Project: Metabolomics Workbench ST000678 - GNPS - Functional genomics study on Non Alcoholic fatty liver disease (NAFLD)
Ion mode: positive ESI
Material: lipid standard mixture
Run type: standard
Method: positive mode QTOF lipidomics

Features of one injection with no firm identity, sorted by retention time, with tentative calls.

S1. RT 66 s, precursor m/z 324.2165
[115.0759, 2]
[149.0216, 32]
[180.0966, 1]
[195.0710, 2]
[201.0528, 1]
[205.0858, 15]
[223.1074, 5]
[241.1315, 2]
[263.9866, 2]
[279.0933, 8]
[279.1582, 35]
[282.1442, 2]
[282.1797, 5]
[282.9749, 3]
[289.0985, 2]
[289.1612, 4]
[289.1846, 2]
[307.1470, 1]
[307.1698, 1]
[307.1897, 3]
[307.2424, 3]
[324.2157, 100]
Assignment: Ion formula probably C18H30NO4+. A better scan would help confirm this.

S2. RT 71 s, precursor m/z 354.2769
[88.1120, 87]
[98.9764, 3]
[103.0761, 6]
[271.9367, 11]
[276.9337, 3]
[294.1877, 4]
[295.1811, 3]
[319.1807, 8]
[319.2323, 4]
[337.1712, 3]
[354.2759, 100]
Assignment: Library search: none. No confident formula. Fragments with one fitting formula: 103.0761 C5H11O2+, 88.1120 C5H14N+.

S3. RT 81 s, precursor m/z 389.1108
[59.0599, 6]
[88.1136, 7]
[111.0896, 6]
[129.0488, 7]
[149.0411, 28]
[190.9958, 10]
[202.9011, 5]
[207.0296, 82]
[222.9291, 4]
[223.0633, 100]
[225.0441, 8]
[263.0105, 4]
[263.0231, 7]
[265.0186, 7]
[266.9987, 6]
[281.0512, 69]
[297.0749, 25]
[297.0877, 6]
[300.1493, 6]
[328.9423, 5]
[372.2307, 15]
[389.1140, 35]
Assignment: Reads as siloxane background ion. Estimated probability 0.95.

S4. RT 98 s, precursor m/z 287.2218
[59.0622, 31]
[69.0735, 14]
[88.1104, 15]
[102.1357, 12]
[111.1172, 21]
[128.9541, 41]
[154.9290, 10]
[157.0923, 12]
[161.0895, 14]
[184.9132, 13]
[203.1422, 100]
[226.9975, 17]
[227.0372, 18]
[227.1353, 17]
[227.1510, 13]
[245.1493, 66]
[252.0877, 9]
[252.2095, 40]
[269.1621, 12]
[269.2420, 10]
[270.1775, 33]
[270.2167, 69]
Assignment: Ion formula probably C16H31O4+.

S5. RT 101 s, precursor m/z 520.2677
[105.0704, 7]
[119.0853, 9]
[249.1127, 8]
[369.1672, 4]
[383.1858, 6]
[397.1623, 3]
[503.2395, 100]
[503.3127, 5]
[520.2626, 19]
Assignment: Ion formula probably C31H38NO6+. Estimated probability 0.58.
Fragment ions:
- 105.0704 C8H9+
- 119.0853 C9H11+
- 249.1127 C14H17O4+
- 383.1858 C23H27O5+
- 503.2395 C31H35O6+ (NH3 lost)
- 520.2626 precursor

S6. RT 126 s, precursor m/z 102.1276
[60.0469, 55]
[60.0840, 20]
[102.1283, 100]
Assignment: Ion formula probably C6H16N+.

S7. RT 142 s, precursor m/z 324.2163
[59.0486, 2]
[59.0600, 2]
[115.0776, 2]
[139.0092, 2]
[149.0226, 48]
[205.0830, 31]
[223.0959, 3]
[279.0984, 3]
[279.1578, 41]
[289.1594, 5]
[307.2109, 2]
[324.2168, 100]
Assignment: Ion formula probably C18H30NO4+. A better scan would help confirm this. Estimated probability 0.89.
Fragment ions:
- 59.0486 C3H7O+
- 149.0226 C8H5O3+
- 223.0959 C12H15O4+
- 279.1578 C16H23O4+ (C2H7N lost)
- 324.2168 precursor

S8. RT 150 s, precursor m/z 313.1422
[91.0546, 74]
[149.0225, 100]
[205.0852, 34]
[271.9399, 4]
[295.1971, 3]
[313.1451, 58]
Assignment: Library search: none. Ranked ion formulas (unconfirmed): C19H21O4+, score 0.79; C14H22ClN4O2+, score 0.08. If C19H21O4+: assigned ions: 205.0852 C12H13O3+, 149.0225 C8H5O3+, 91.0546 C7H7+.

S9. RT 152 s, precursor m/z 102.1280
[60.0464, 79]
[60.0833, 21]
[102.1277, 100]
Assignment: Ion formula probably C6H16N+.

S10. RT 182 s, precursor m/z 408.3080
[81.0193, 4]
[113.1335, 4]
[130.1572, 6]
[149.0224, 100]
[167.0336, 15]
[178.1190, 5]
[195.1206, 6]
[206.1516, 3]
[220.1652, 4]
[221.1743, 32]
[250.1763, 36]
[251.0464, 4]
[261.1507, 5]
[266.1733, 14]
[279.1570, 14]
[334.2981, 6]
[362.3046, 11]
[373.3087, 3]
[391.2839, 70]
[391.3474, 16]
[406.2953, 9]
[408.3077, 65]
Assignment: Likely formula C24H38O4 ([M+NH4]+, ion C24H42NO4+). Likely class: Benzene and substituted derivatives. Estimated probability 0.85.
Fragment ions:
- 149.0224 C8H5O3+
- 167.0336 C8H7O4+
- 221.1743 C11H25O4+
- 266.1733 C15H24NO3+
- 279.1570 C16H23O4+
- 362.3046 C23H40NO2+ (CH2O2 lost)
- 391.2839 C24H39O4+ (NH3 lost)
- 408.3077 precursor
Structure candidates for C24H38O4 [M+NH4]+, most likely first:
- Bis(2-ethylhexyl) terephthalate, CCCCC(CC)COC(=O)c1ccc(C(=O)OCC(CC)CCCC)cc1, p=30%
- bis(2-ethylhexyl) benzene-1,3-dicarboxylate, CCCCC(CC)COC(=O)c1cccc(C(=O)OCC(CC)CCCC)c1, p=9%
- dioctyl benzene-1,4-dicarboxylate, CCCCCCCCOC(=O)c1ccc(C(=O)OCCCCCCCC)cc1, p=6%
- bis(6-methylheptyl) benzene-1,3-dicarboxylate, CC(C)CCCCCOC(=O)c1cccc(C(=O)OCCCCCC(C)C)c1, p=4%
- dioctyl benzene-1,3-dicarboxylate, CCCCCCCCOC(=O)c1cccc(C(=O)OCCCCCCCC)c1, p=4%
- something else, p=47%

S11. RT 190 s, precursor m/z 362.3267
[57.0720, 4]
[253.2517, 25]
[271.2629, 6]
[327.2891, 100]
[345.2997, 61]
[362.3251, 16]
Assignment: Probably MG 17:0, C20H40O4, as [M+NH4]+. Estimated probability 0.83.
Fragment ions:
- 253.2517 C17H33O+
- 271.2629 C17H35O2+ (C3H9NO2 lost)
- 327.2891 C20H39O3+ (H2O + NH3 lost)
- 345.2997 C20H41O4+ (NH3 lost)
- 362.3251 precursor

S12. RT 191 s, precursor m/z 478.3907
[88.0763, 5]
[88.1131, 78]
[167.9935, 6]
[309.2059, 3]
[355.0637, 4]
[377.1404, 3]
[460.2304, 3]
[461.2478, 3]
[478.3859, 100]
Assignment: The ion is C29H52NO4+. A better scan would help confirm this.

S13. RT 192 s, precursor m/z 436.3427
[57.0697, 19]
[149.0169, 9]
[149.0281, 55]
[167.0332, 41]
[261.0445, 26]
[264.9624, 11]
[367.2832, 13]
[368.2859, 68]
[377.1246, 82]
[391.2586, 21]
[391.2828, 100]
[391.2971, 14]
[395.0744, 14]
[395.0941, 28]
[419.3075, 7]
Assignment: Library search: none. No confident formula. Neutral losses: C2H7N to 391.2828. Fragments with one fitting formula: 57.0697 C4H9+.

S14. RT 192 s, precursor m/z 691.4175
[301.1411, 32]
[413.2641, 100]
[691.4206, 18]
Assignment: Ion formula probably C40H60NaO8+. Estimated probability 0.88.
Fragment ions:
- 413.2641 C24H38NaO4+
- 691.4206 precursor

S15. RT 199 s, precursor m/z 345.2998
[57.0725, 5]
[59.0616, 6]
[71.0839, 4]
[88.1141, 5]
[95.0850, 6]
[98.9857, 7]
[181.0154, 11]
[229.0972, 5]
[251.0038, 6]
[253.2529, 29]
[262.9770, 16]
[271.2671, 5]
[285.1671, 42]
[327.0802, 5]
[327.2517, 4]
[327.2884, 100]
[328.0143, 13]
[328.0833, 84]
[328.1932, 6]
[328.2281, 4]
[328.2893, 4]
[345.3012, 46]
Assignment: Ion formula probably C20H41O4+. A better scan would help confirm this.

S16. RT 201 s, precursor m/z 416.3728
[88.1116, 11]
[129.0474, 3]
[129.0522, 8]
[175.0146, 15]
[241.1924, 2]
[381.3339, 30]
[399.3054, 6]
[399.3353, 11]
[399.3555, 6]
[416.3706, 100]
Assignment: Ion formula probably C24H50NO4+. A better scan would help confirm this.

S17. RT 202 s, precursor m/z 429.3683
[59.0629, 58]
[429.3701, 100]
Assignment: The ion is C24H49N2O4+. Another ion of the same compound would help confirm this.

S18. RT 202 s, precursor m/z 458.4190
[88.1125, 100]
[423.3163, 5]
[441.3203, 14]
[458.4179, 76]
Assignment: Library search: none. Ranked ion formulas (unconfirmed): C27H56NO4+, score 0.48. Fragments with one fitting formula: 88.1125 C5H14N+.

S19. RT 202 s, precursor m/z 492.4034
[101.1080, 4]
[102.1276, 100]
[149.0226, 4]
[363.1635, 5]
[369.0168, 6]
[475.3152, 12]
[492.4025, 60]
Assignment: Ion formula probably C30H54NO4+. A better scan would help confirm this. Estimated probability 0.74.
Fragment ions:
- 102.1276 C6H16N+
- 492.4025 precursor

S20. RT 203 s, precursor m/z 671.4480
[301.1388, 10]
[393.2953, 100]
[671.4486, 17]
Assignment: Ion formula probably C38H64NaO8+. Estimated probability 0.69.
Fragment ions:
- 301.1388 C16H22NaO4+
- 393.2953 C22H42NaO4+
- 671.4486 precursor

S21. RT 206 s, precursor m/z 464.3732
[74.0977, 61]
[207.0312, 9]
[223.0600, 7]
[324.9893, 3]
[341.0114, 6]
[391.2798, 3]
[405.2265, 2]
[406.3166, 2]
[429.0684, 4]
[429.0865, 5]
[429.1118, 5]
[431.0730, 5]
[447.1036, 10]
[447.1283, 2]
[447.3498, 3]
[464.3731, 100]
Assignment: Ion formula probably C28H50NO4+. A better scan would help confirm this.

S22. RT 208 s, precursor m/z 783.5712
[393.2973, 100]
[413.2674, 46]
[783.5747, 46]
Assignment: Likely formula C46H80O8 ([M+Na]+, ion C46H80NaO8+). A better scan would help confirm this. Estimated probability 0.76.
